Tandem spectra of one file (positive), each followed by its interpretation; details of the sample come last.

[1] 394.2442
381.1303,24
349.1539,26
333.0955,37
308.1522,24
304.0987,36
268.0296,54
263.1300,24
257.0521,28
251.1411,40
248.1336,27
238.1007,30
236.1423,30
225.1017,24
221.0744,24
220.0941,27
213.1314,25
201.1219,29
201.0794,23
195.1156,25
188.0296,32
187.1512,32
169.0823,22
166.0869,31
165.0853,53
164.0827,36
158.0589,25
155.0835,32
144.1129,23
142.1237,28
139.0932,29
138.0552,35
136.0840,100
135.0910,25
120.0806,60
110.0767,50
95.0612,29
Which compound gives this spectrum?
Low-mass fragments fit 166.0869 C9H12NO2+, 144.1129 C6H14N3O+, 138.0552 C7H8NO2+, 135.0910 C8H11N2+, 120.0806 C8H10N+. Possible markers: 120.0806 (phenylalanine immonium). No formula scored well. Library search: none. Retention time: 3.0 min.

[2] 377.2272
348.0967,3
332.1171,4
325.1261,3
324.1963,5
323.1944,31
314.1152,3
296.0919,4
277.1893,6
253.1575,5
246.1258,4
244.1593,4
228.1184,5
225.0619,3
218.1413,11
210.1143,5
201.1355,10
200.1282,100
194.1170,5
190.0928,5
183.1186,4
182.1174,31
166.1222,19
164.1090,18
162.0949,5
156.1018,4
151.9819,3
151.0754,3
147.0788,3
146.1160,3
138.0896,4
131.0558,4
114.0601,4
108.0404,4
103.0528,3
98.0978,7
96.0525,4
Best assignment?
Ion C17H33N2O7+, likely [M+H]+ of C17H32N2O7; structure open. (p = 0.78). Retention time: 2.5 min.
Annotated peaks: m/z 156.1018 C8H14NO2+ | m/z 166.1222 C10H16NO+ | m/z 182.1174 C10H16NO2+ | m/z 194.1170 C11H16NO2+ | m/z 200.1282 C10H18NO3+ | m/z 277.1893 C16H25N2O2+

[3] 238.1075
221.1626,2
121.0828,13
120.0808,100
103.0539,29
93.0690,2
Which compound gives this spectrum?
Ion C12H16NO4+, likely [M+H]+ of C12H15NO4; structure open. A better scan would help confirm this. (p = 0.74). Retention time: 3.1 min.
Annotated peaks: m/z 103.0539 C8H7+ | m/z 120.0808 C8H10N+

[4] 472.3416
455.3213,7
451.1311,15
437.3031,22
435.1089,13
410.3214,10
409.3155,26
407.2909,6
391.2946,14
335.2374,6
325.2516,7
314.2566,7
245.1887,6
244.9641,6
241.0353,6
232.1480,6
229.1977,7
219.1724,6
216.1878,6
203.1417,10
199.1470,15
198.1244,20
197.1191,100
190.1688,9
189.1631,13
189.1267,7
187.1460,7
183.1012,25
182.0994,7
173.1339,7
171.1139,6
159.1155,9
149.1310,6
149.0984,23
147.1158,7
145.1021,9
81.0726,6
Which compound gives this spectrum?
Best ion formula, uncertain: C29H46NO4+. (p = 0.78). Retention time: 6.7 min.
Annotated peaks: m/z 147.1158 C11H15+ | m/z 183.1012 C10H15O3+ | m/z 189.1267 C13H17O+ | m/z 189.1631 C14H21+ | m/z 197.1191 C14H15N+• | m/z 199.1470 C15H19+ | m/z 245.1887 C17H25O+ | m/z 325.2516 C23H33O+ | m/z 437.3031 C29H41O3+ (H2O + NH3 lost)

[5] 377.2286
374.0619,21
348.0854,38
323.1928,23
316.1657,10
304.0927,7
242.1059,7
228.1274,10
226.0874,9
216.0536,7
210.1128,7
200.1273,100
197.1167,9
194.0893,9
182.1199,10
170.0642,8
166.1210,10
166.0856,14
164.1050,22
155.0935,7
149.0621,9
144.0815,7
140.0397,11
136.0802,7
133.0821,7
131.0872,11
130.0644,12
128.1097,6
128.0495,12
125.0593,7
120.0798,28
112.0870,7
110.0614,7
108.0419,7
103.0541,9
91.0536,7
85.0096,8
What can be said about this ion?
Ion C17H33N2O7+, likely [M+H]+ of C17H32N2O7; structure open. A better scan would help confirm this. (p = 0.75). Retention time: 3.4 min.
Annotated peaks: m/z 91.0536 C7H7+ | m/z 103.0541 C8H7+ | m/z 120.0798 C8H10N+ | m/z 125.0593 C7H9O2+ | m/z 128.0495 C9H6N+ | m/z 130.0644 C9H8N+ | m/z 144.0815 C10H10N+ | m/z 166.0856 C9H12NO2+ | m/z 197.1167 C11H17O3+ | m/z 200.1273 C10H18NO3+

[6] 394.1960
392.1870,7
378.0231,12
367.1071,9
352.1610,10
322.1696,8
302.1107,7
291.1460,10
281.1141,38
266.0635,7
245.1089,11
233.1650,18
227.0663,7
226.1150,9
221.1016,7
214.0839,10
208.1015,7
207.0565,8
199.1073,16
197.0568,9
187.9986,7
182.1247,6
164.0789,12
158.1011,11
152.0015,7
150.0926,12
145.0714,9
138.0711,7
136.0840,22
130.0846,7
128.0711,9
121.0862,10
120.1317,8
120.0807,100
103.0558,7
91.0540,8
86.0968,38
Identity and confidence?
Best ion formula, uncertain: C19H28N3O6+. (p = 0.52). Retention time: 2.3 min.
Candidates for C19H27N3O6 [M+H]+, with the chance of each: Leu-Phe-Asp, CC(C)CC(N)C(=O)NC(Cc1ccccc1)C(=O)NC(CC(=O)O)C(=O)O, p=0.16 | Asp-Leu-Phe, CC(C)CC(NC(=O)C(N)CC(=O)O)C(=O)NC(Cc1ccccc1)C(=O)O, p=0.07 | Leu-Asp-Phe, CC(C)CC(N)C(=O)NC(CC(=O)O)C(=O)NC(Cc1ccccc1)C(=O)O, p=0.06 | other, p=0.71
Annotated peaks: m/z 86.0968 C5H12N+ | m/z 91.0540 C7H7+ | m/z 120.0807 C8H10N+ | m/z 128.0711 C6H10NO2+ | m/z 199.1073 C9H15N2O3+ | m/z 221.1016 C9H17O6+ | m/z 227.0663 C9H11N2O5+ | m/z 233.1650 C14H21N2O+ | m/z 281.1141 C13H17N2O5+

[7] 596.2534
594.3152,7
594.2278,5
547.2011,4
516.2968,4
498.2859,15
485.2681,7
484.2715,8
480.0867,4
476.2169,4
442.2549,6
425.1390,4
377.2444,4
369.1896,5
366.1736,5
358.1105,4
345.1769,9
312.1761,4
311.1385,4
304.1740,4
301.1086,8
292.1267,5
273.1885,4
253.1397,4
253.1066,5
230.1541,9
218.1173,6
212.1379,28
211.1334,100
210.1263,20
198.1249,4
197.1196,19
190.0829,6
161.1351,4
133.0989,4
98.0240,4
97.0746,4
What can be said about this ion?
[M+H]+ of C26H45NO10S2; a weak lead is 3-Sulfocholyltaurine, CC(CCC(=O)NCCS(=O)(=O)O)C1CCC2C3C(O)CC4CC(OS(=O)(=O)O)CCC4(C)C3CC(O)C12C or something close to it. Class: Steroids and steroid derivatives. A better scan would help confirm this. (p = 0.51). Retention time: 4.6 min.
Candidates for C26H45NO10S2 [M+H]+, with the chance of each: 3-Sulfocholyltaurine, CC(CCC(=O)NCCS(=O)(=O)O)C1CCC2C3C(O)CC4CC(OS(=O)(=O)O)CCC4(C)C3CC(O)C12C, p=0.29 | CC(CCC(=O)NCCS(=O)(=O)O)C1CCC2C3C(OS(=O)(=O)O)CC4CC(O)CCC4(C)C3CC(O)C12C, p=0.10 | CC(CCC(=O)NCCS(=O)(=O)O)C1CCC2C3C(OS(=O)(=O)O)C(O)C4CC(O)CCC4(C)C3CCC12C, p=0.05 | other, p=0.56
Annotated peaks: m/z 98.0240 C4H4NO2+ | m/z 197.1196 C14H15N+• | m/z 211.1334 C12H19O3+ | m/z 218.1173 C13H16NO2+ | m/z 230.1541 C15H20NO+ | m/z 273.1885 C15H29O2S+ | m/z 484.2715 C25H42NO6S+ | m/z 498.2859 C26H44NO6S+ (H2O4S lost)

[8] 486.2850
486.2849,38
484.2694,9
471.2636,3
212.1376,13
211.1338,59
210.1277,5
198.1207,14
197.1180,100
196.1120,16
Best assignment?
Best ion formula, uncertain: C26H41NNaO6+. Another ion of the same compound would help confirm this. (p = 0.56). Retention time: 6.0 min.
Annotated peaks: m/z 196.1120 C14H14N+ | m/z 197.1180 C12H16NNa+• | m/z 210.1277 C15H16N+ | m/z 211.1338 C13H18NNa+• | m/z 486.2849 C26H41NNaO6+ precursor

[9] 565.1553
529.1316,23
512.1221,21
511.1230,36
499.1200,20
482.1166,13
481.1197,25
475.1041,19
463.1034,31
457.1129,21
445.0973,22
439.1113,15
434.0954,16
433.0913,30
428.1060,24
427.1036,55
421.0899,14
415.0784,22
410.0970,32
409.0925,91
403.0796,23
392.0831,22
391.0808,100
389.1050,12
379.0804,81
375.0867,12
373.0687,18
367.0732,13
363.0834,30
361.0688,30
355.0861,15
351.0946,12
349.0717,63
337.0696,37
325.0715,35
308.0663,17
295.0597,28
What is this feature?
The ion is C26H29O14+. Retention time: 3.1 min.

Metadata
Organism: Mus musculus
Acquired on: impact
Study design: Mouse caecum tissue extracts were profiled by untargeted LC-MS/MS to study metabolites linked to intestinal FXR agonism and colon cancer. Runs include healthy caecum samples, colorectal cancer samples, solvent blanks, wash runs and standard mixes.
Run details: material: caecum tissue; method: C18 RP-UHPLC, Bruker Maxis Impact, positive ESI; health: healthy; extract: methanol-water (1:1)
Title: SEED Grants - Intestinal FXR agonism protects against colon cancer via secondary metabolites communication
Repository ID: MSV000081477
